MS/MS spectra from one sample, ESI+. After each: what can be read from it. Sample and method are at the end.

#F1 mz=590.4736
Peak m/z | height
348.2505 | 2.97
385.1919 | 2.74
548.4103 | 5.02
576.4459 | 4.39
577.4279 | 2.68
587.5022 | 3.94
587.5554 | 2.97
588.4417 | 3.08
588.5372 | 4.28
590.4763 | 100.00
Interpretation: Ion formula probably C34H65NNaO5+. This scan alone may not settle the call. Observed at 13.7 min.

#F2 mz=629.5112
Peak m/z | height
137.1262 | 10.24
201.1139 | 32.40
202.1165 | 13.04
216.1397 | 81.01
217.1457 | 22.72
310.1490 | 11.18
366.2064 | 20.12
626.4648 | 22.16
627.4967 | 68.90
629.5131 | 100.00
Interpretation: No confident match or formula. Observed at 13.7 min.

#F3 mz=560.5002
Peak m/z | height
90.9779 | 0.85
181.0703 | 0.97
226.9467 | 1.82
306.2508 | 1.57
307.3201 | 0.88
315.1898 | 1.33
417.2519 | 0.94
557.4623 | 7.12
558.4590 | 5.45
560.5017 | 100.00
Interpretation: Composition C34H67NNaO3+; not identified further. Another ion of the same compound would help confirm this. Observed at 13.8 min.

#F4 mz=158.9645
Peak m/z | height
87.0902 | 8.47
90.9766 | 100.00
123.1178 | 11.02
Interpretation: Reads as salt cluster ion (C2H2O4Na3+). This scan alone may not settle the call. Confidence 0.92. Observed at 13.8 min.

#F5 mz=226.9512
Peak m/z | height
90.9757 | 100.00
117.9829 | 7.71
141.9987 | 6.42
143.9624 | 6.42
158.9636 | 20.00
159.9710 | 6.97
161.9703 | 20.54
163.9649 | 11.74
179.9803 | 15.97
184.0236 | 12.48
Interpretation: Reads as inorganic or metal-containing ion. Confidence 0.80. Observed at 14.0 min.

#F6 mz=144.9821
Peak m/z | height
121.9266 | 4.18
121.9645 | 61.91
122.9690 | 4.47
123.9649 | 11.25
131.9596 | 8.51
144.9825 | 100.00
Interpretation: Reads as inorganic or metal-containing ion. Confidence 0.80. Observed at 14.1 min.

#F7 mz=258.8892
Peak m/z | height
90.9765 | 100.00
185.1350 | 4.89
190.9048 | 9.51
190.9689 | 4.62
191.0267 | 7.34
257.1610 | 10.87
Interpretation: Reads as salt cluster ion (CH5O4Cl2Na3K+). This scan alone may not settle the call. Confidence 0.94. Observed at 14.2 min.

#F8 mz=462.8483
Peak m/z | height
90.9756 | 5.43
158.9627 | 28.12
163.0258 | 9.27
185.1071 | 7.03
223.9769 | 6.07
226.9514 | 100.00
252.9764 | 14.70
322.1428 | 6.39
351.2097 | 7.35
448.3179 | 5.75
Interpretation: Reads as inorganic or metal-containing ion. Confidence 0.65. Observed at 14.3 min.

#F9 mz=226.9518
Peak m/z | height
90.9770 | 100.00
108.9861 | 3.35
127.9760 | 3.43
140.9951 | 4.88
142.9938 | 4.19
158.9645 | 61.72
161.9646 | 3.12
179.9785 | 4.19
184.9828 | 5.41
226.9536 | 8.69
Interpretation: Reads as inorganic or metal-containing ion. Confidence 0.80. Observed at 14.5 min.

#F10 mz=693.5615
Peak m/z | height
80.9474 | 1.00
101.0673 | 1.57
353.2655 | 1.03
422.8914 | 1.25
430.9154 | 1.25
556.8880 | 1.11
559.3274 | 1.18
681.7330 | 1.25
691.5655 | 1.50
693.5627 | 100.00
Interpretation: Reads as inorganic or metal-containing ion. Confidence 0.65. Observed at 14.5 min.

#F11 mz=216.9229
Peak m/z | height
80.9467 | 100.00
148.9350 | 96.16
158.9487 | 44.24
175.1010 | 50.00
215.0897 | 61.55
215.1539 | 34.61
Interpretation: Ion formula probably C5H4Cl3O3+. This scan alone may not settle the call. Observed at 14.5 min.

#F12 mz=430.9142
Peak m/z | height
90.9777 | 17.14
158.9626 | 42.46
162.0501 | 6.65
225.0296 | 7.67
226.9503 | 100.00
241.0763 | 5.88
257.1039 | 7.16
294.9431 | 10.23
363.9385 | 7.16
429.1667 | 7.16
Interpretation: Reads as inorganic or metal-containing ion. Confidence 0.80. Observed at 14.5 min.

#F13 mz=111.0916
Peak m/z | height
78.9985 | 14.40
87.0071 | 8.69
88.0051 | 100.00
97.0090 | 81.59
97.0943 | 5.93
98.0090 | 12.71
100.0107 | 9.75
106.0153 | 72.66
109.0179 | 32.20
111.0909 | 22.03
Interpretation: Ion formula probably C6H11N2+. This scan alone may not settle the call. Some main peaks are unassigned, so the spectrum may be mixed. Observed at 14.5 min.

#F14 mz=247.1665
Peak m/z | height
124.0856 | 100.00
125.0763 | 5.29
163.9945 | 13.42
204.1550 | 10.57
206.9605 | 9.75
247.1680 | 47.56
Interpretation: Ion formula probably C14H24NaO2+. Confidence 0.54. Observed at 14.6 min.

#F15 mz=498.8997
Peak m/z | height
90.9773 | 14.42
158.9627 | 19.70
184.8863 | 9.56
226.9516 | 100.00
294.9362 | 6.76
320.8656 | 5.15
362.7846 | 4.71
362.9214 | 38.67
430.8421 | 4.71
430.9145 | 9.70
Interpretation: Reads as inorganic or metal-containing ion. Confidence 0.80. Observed at 14.6 min.

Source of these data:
Source: Mus musculus
MS platform: maXis
Study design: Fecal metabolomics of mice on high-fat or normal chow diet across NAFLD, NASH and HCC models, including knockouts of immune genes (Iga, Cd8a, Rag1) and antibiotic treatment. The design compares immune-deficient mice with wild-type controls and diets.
Material: feces
Antibiotics: none
Strain: FVB
Extract: ethanol-water (9:1)
Method: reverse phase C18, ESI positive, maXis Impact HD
Time: 2-3 months
Treatment: normal chow diet
Data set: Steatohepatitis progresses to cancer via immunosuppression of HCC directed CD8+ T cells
